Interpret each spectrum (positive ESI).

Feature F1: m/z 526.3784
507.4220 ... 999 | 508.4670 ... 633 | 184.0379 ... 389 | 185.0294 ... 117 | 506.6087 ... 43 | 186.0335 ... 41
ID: Tentative composition C26H55NO7P+. The selected precursor is its M+2 isotope peak. Observed at 560 s.

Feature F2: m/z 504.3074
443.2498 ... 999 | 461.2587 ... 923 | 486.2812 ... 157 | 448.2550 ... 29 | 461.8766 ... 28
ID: Tentative composition C23H48NNaO7P+. This scan alone may not settle the call. Some main peaks are unassigned, so the spectrum may be mixed. Observed at 578 s.

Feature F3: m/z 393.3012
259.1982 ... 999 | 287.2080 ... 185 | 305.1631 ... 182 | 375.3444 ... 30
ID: Tentative composition C24H41O4+. This scan alone may not settle the call. Some main peaks are unassigned, so the spectrum may be mixed. Observed at 583 s.

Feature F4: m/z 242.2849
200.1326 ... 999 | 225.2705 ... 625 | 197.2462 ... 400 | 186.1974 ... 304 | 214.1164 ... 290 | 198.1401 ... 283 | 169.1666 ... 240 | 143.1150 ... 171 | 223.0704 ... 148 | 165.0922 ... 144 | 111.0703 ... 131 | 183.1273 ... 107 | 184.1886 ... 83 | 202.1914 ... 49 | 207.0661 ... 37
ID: Ion formula C16H36N+; adduct and structure open. Some main peaks are unassigned, so the spectrum may be mixed. Observed at 549 s.

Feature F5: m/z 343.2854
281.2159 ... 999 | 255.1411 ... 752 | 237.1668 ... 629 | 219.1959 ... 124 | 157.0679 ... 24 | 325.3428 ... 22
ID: Ion formula C20H39O4+; adduct and structure open. This scan alone may not settle the call. Some main peaks are unassigned, so the spectrum may be mixed. Observed at 534 s.

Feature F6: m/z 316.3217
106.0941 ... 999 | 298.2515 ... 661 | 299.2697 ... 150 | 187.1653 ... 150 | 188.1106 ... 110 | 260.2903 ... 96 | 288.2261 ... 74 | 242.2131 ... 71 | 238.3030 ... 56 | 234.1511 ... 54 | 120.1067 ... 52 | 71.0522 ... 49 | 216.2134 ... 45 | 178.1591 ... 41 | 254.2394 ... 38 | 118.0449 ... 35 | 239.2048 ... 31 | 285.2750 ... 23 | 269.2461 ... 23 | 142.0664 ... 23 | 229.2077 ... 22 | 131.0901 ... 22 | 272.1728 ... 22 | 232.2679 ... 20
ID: Tentative composition C19H42NO2+. Some main peaks are unassigned, so the spectrum may be mixed. Observed at 576 s.

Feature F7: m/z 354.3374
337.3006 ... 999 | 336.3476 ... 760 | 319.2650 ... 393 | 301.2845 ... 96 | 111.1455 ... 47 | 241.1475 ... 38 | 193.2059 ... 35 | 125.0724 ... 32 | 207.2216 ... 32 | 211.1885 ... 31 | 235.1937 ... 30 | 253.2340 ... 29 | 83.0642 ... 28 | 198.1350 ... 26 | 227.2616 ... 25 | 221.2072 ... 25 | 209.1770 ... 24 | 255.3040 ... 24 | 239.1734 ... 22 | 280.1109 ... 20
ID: Tentative composition C22H44NO2+. This scan alone may not settle the call. Some main peaks are unassigned, so the spectrum may be mixed. Observed at 555 s.

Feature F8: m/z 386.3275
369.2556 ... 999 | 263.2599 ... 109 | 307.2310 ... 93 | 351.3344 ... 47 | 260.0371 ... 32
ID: Tentative composition C22H44NO4+. Some main peaks are unassigned, so the spectrum may be mixed. Observed at 563 s.

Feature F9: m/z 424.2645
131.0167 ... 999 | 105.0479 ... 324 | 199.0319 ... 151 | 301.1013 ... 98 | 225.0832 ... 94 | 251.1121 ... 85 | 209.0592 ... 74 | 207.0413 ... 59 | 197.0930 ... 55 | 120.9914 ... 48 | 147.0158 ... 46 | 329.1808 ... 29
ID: Ion formula C30H34NO+; adduct and structure open. This scan alone may not settle the call. Some main peaks are unassigned, so the spectrum may be mixed. Observed at 578 s.

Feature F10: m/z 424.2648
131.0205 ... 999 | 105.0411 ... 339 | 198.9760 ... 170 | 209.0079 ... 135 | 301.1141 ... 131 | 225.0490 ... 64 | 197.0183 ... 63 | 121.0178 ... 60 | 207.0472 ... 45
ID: Ion formula C30H34NO+; adduct and structure open. This scan alone may not settle the call. Some main peaks are unassigned, so the spectrum may be mixed. Observed at 557 s.

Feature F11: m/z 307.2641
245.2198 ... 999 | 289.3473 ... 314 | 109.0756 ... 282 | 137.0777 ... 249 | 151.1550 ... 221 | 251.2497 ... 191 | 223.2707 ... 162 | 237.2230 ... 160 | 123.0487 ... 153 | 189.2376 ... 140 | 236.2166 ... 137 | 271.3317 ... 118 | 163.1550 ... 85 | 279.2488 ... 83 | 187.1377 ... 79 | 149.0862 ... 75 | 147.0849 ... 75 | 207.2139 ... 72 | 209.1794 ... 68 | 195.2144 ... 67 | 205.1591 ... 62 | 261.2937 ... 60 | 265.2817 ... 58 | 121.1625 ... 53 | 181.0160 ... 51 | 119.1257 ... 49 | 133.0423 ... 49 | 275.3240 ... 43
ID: Ion formula C20H35O2+; adduct and structure open. This scan alone may not settle the call. Some main peaks are unassigned, so the spectrum may be mixed. Observed at 582 s.

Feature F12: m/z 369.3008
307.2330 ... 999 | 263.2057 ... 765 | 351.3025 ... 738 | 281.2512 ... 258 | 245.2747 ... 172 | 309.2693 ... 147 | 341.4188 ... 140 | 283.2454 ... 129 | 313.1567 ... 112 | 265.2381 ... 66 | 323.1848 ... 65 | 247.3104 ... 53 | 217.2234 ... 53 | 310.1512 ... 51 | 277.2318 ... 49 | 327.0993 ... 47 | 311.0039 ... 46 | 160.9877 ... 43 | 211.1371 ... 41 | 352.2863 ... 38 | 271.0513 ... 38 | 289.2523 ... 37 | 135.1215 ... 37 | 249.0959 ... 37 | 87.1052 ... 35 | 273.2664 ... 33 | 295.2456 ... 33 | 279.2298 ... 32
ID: Tentative composition C22H41O4+. This scan alone may not settle the call. Some main peaks are unassigned, so the spectrum may be mixed. Observed at 581 s.

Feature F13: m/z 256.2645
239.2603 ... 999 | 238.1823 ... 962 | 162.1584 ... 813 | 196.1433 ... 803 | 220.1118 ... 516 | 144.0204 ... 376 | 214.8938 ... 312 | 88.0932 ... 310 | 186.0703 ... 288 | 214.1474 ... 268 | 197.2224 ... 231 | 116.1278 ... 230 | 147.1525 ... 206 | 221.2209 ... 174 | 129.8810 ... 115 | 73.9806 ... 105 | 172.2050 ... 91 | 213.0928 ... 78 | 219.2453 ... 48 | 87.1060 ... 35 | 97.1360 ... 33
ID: Tentative composition C16H34NO+. This scan alone may not settle the call. Some main peaks are unassigned, so the spectrum may be mixed. Observed at 542 s.

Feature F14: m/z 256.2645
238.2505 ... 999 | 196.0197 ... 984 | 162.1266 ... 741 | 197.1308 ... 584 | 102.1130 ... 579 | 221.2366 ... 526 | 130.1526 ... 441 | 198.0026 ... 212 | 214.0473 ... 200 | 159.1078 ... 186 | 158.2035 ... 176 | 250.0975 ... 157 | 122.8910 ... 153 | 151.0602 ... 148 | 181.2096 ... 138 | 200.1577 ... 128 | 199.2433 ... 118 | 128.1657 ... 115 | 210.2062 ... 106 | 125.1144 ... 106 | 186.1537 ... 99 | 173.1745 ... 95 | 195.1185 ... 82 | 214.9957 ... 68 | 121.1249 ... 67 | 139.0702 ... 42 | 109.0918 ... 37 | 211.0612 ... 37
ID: Tentative composition C16H34NO+. This scan alone may not settle the call. Some main peaks are unassigned, so the spectrum may be mixed. Observed at 566 s.

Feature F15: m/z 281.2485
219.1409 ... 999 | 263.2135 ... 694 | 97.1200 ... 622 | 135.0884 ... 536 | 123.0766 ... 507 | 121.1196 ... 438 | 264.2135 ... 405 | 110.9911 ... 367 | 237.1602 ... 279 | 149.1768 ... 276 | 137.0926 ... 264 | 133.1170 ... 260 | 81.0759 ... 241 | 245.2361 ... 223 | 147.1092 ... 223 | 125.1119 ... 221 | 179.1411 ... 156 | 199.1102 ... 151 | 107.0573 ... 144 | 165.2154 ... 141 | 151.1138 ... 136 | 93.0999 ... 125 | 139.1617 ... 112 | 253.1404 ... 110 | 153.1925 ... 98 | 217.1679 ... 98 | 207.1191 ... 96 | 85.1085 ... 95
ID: Ion formula C18H33O2+; adduct and structure open. This scan alone may not settle the call. Some main peaks are unassigned, so the spectrum may be mixed. Observed at 537 s.

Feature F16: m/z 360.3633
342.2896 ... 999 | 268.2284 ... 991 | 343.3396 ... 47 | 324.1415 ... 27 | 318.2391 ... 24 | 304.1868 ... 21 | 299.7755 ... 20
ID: Ion formula C25H46N+; adduct and structure open. This scan alone may not settle the call. Some main peaks are unassigned, so the spectrum may be mixed. Observed at 573 s.

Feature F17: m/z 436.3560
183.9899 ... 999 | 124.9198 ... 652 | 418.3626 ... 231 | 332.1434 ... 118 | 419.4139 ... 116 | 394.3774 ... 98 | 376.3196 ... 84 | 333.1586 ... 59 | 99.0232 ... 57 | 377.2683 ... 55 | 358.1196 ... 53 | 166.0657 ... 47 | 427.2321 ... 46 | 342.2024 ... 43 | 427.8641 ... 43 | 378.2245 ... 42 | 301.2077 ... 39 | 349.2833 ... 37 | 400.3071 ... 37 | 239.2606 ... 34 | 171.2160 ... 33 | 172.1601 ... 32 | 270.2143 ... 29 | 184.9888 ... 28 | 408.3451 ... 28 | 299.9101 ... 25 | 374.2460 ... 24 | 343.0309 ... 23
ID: Tentative composition C23H51NO4P+. This scan alone may not settle the call. Some main peaks are unassigned, so the spectrum may be mixed. Observed at 570 s.

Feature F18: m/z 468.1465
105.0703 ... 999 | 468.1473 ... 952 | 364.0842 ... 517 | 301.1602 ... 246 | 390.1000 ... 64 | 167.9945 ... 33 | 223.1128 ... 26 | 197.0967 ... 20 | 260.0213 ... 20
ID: Tentative composition C29H26NOS2+. (p = 0.60). Observed at 539 s.
Fragment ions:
  105.0703 C8H9+
  301.1602 C22H21O+ (loss of C7H5NS2)
  364.0842 C21H18NOS2+ (loss of C8H8)
  390.1000 C23H20NOS2+ (loss of C6H6)
  468.1473 C29H26NOS2+ (precursor)

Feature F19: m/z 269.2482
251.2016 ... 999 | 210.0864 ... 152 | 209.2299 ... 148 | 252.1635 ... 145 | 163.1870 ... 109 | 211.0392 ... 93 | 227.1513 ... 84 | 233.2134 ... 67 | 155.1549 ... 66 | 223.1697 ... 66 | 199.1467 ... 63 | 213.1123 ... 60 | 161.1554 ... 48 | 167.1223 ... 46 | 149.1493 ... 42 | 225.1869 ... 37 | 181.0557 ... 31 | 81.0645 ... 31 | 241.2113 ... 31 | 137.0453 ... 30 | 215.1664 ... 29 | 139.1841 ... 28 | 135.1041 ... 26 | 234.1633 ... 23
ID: Ion formula C17H33O2+; adduct and structure open. This scan alone may not settle the call. Some main peaks are unassigned, so the spectrum may be mixed. Observed at 556 s.

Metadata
Source: Homo sapiens
MS platform: LTQ Orbitrap Velos
Material: cells
Treatment: mock infection
Strain: HEK293T-ACE2
Title: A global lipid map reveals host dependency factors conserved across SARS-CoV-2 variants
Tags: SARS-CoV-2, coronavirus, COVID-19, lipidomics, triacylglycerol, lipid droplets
